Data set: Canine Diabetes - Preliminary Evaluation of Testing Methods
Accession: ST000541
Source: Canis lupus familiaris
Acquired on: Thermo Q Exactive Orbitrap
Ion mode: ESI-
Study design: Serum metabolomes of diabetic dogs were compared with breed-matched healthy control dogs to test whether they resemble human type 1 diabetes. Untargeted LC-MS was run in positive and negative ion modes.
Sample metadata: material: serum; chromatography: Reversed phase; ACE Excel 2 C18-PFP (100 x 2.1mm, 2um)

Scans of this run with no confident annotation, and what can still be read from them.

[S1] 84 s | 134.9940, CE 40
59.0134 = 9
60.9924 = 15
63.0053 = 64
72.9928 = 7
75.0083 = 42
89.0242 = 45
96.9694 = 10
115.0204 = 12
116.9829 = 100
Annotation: Tentative composition C3H3O6-.
Peak assignments: 116.9829: C3HO5- loss of H2O; 72.9928: C2HO3- loss of CH2O3; 60.9924: CHO3- loss of C2H2O3

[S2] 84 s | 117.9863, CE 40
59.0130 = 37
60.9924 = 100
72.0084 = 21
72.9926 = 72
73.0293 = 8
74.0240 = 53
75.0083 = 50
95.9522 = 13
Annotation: Ion formula C3HO5-; adduct and structure open. The selected precursor is its M+1 isotope peak.

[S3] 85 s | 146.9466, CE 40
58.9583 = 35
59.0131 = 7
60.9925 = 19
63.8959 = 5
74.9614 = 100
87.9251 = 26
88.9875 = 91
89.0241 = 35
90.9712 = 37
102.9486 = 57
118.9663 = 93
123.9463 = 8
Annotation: Likely inorganic or metal-containing ion. The spectrum may be mixed.

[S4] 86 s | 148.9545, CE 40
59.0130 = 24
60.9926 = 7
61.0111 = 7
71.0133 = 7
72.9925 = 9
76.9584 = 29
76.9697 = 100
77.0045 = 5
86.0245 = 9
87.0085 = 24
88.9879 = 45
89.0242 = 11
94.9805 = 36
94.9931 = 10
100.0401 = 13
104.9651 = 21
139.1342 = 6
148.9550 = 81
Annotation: Likely inorganic or metal-containing ion. The spectrum may be mixed.

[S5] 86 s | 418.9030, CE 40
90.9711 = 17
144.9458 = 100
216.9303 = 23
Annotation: Likely inorganic or metal-containing ion.

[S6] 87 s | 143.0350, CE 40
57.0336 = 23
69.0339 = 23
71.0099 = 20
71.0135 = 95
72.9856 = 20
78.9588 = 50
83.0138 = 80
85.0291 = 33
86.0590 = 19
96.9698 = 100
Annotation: Tentative composition C6H7O4-.
Peak assignments: 85.0291: C4H5O2- loss of C2H2O2; 83.0138: C4H3O2- loss of C2H4O2; 71.0135: C3H3O2- loss of C3H4O2; 69.0339: C4H5O- loss of C2H2O3; 57.0336: C3H5O- loss of C3H2O3

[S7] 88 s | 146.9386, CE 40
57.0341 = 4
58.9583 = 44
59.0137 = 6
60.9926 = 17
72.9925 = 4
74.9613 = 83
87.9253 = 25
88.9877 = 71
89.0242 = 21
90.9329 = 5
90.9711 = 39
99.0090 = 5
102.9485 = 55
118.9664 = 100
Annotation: Likely inorganic or metal-containing ion. The spectrum may be mixed.

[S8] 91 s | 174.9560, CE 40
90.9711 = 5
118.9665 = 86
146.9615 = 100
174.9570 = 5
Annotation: Likely calcium adduct ion: CaC3H3O6-.

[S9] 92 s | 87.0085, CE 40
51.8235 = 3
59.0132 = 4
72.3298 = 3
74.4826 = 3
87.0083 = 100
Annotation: Tentative composition C3H3O3-. Another ion of the same compound would help confirm this.

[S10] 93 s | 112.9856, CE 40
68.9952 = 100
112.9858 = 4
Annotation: [M-H]- of C2HF3O2, probably Trifluoroacetic acid, O=C(O)C(F)(F)F.
Peak assignments: 112.9858: C2F3O2- (precursor); 68.9952: CF3- loss of CO2
Structure candidates for C2HF3O2 [M-H]-, most likely first: Trifluoroacetic acid, O=C(O)C(F)(F)F: 0.82; none of these: 0.18

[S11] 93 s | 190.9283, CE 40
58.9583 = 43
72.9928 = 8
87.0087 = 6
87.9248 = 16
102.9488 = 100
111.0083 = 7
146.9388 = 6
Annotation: Likely inorganic or metal-containing ion.

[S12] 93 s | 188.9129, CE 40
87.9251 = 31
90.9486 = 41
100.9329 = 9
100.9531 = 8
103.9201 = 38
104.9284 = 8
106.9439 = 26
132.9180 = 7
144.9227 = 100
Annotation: Likely inorganic or metal-containing ion.

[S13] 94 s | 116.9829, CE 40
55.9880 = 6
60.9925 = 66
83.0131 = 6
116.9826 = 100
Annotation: C3HO5-; most likely C3H2O5 as [M-H]-. No structure assigned. Likely class: Carboxylic acids and derivatives.
Peak assignments: 116.9826: C3HO5- (precursor); 60.9925: CHO3- loss of C2O2
Structure candidates for C3H2O5 [M-H]-, most likely first: Mesoxalic acid, O=C(O)C(=O)C(=O)O: 0.28; none of these: 0.72

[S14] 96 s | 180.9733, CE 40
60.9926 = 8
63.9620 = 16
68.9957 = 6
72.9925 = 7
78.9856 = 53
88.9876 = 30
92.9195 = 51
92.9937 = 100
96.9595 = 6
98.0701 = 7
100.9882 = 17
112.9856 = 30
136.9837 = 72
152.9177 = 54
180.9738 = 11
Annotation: Likely inorganic or metal-containing ion.

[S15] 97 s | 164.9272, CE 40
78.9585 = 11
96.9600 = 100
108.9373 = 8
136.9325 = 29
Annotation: Likely inorganic or metal-containing ion. The spectrum may be mixed.

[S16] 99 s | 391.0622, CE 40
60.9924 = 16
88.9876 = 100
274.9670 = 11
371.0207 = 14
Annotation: Likely inorganic or metal-containing ion.

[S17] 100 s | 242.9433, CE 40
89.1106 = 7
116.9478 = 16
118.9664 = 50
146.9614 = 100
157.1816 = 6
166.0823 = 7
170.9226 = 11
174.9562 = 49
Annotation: Likely inorganic or metal-containing ion.

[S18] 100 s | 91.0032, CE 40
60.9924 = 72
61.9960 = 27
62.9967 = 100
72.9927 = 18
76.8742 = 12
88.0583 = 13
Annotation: Losses from the precursor: H2O to 72.9927, CH2O to 60.9924. No formula scored well. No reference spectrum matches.

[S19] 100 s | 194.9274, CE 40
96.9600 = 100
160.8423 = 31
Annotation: Likely inorganic or metal-containing ion. A better scan would help confirm this.
